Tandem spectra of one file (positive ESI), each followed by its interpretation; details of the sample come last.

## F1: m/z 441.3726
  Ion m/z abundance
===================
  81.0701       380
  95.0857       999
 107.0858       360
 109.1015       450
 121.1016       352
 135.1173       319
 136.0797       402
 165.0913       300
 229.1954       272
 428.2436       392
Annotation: C30H49O2+; most likely C30H48O2 as [M+H]+. No structure assigned. Class: Prenol lipids. Confidence 0.80. RT = 5.4 min.
Candidates, with the chance of each: Soyaspongenol C, CC1(C)C=CC2(C)CCC3(C)C(=CCC4C5(C)CCC(O)C(C)(CO)C5CCC43C)C2C1 as [M+H]+: 0.28; soyasapogenol B, CC1(C)CC(O)C2(C)CCC3(C)C(=CCC4C5(C)CCC(O)C(C)(CO)C5CCC43C)C2C1 as [M+H-H2O]+: 0.08; CC1C(=O)CCC2C1(C)CCC1C2(C)CCC2(C)C3CC(C)(CO)CCC3(CO)CCC12C as [M+H-H2O]+: 0.03; none of these: 0.61
Assigned peaks: 229.1954 C17H25+; 165.0913 C10H13O2+; 135.1173 C10H15+; 121.1016 C9H13+; 109.1015 C8H13+; 107.0858 C8H11+; 95.0857 C7H11+; 81.0701 C6H9+

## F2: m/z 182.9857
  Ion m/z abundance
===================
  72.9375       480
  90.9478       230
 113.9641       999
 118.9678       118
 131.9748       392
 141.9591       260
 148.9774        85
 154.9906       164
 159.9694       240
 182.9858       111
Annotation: Likely inorganic or metal-containing ion. Confidence 0.80. RT = 5.3 min

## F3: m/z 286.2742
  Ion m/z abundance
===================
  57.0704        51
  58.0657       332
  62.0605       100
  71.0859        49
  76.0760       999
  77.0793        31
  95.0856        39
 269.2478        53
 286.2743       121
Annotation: Tentatively N-(2-hydroxypropyl)tetradecanamide, CCCCCCCCCCCCCC(=O)NCC(C)O or a related isomer (C17H35NO2, [M+H]+). Confidence 0.58. RT = 5.3 min.
Candidates for C17H35NO2 [M+H]+, with the chance of each: N-(2-hydroxypropyl)tetradecanamide, CCCCCCCCCCCCCC(=O)NCC(C)O: 0.58; none of these: 0.42
Assigned peaks: 286.2743 C17H36NO2+ (precursor); 269.2478 C17H33O2+ (loss of NH3); 76.0760 C3H10NO+; 71.0859 C5H11+; 62.0605 C2H8NO+; 58.0657 C3H8N+; 57.0704 C4H9+

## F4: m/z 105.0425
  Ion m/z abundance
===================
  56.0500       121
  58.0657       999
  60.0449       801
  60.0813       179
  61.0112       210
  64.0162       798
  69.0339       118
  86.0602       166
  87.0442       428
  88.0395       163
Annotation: Composition C4H6N2Na+; not identified further. This ion alone may not settle the call. Some main peaks are unassigned, so the spectrum may be mixed. RT = 5.3 min

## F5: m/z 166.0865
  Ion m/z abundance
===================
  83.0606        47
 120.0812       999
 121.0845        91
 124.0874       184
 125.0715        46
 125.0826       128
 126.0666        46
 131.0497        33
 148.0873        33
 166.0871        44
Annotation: [M+H]+ of C9H11NO2, probably Phenylalanine, NC(Cc1ccccc1)C(=O)O. Class: Carboxylic acids and derivatives. Confidence 0.89. RT = 5.5 min.
Candidates for C9H11NO2 [M+H]+, with the chance of each: Phenylalanine, NC(Cc1ccccc1)C(=O)O: 0.89; none of these: 0.11
Assigned peaks: 166.0871 C9H12NO2+ (precursor); 120.0812 C8H10N+ phenylalanine immonium

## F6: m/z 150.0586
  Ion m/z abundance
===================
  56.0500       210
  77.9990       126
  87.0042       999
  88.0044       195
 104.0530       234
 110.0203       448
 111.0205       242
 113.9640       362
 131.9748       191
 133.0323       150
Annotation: Composition C5H12NO2S+; not identified further. Some main peaks are unassigned, so the spectrum may be mixed. RT = 5.4 min

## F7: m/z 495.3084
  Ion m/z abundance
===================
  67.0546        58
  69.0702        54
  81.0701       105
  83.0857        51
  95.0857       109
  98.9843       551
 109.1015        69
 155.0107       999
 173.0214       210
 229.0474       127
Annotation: C24H48O8P+; most likely C24H47O8P as [M+H]+. No structure assigned. Class: Glycerophospholipids. Confidence 0.99. RT = 5.5 min.
Assigned peaks: 229.0474 C6H14O7P+; 173.0214 C3H10O6P+; 155.0107 C3H8O5P+; 109.1015 C8H13+; 98.9843 H4O4P+; 95.0857 C7H11+; 83.0857 C6H11+; 81.0701 C6H9+; 69.0702 C5H9+; 67.0546 C5H7+

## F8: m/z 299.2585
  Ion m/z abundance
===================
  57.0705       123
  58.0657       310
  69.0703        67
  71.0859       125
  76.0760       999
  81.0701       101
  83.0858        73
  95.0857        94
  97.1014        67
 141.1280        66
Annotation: Composition C18H35O3+; not identified further. Some main peaks are unassigned, so the spectrum may be mixed. RT = 5.5 min

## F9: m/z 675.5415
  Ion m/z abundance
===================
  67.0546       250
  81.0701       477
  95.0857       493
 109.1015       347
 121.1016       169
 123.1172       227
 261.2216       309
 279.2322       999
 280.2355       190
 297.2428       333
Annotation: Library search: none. Ranked ion formulas (unconfirmed): C38H75O9+ (score 0.88, explains 95%). The first would be C38H74O9 as [M+H]+. If C38H75O9+: main product ions: 297.2428 C18H33O3+, 279.2322 C18H31O2+, 261.2216 C18H29O+, 123.1172 C9H15+, 121.1016 C9H13+, 109.1015 C8H13+, 95.0857 C7H11+, 81.0701 C6H9+, 67.0546 C5H7+. RT = 5.4 min

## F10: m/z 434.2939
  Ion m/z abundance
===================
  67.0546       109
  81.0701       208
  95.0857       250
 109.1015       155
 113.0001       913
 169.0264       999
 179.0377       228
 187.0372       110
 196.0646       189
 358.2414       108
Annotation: Composition C22H44NO5S+; not identified further. Some main peaks are unassigned, so the spectrum may be mixed. RT = 5.4 min

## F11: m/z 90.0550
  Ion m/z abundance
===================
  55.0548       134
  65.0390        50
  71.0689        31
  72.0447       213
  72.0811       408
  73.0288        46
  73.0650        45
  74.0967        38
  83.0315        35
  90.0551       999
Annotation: C3H8NO2+; most likely C3H7NO2 as [M+H]+. No structure assigned. RT = 5.5 min

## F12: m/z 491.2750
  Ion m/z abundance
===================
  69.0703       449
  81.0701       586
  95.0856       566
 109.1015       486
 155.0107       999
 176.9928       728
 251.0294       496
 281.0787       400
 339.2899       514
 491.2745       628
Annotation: Likely the lipid LPG O-16:1 (C22H45O8P, [M+Na]+). This ion alone may not settle the call. Confidence 0.82. RT = 5.5 min.
Assigned peaks: 491.2745 C22H45NaO8P+ (precursor); 339.2899 C21H39O3+ (loss of CH6NaO5P); 281.0787 C10H18O7P+; 251.0294 C6H13NaO7P+; 176.9928 C3H7NaO5P+; 109.1015 C8H13+; 95.0856 C7H11+; 81.0701 C6H9+; 69.0703 C5H9+

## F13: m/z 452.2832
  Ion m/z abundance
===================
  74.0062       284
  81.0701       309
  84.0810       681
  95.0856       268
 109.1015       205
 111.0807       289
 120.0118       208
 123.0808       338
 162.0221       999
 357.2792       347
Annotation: Tentative composition C25H42NO4S+. This scan alone may not settle the call. Confidence 0.72. RT = 5.3 min.
Assigned peaks: 357.2792 C24H37O2+ (loss of CH5NO2S); 162.0221 C5H8NO3S+; 123.0808 C8H11O+; 120.0118 C3H6NO2S+; 111.0807 C7H11O+; 109.1015 C8H13+; 95.0856 C7H11+; 84.0810 C5H10N+; 81.0701 C6H9+; 74.0062 C2H4NS+

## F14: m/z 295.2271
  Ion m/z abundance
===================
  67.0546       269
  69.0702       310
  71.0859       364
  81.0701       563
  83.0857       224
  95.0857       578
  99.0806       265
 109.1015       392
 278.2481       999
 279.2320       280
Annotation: Composition C18H31O3+; not identified further. Confidence 1.00. RT = 5.3 min.
Assigned peaks: 109.1015 C8H13+ (loss of C10H18O3); 99.0806 C6H11O+ (loss of C12H20O2); 95.0857 C7H11+; 83.0857 C6H11+; 81.0701 C6H9+; 71.0859 C5H11+; 69.0702 C5H9+; 67.0546 C5H7+

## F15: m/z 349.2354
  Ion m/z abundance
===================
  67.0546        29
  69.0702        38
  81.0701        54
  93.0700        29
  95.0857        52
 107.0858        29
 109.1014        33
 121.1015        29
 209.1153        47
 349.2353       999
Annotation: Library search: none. No confident formula. Low-mass fragments fit 121.1015 C9H13+, 109.1014 C8H13+, 107.0858 C8H11+, 95.0857 C7H11+, 93.0700 C7H9+, 81.0701 C6H9+, 69.0702 C5H9+, 67.0546 C5H7+. RT = 5.3 min

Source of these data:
Sample origin: Mus musculus
Acquired on: Q-Exactive
Study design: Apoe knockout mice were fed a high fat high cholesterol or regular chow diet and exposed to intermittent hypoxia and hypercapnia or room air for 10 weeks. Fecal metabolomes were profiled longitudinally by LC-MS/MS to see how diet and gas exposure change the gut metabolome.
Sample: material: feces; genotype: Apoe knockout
Title: ApoEKO IHC mousegut
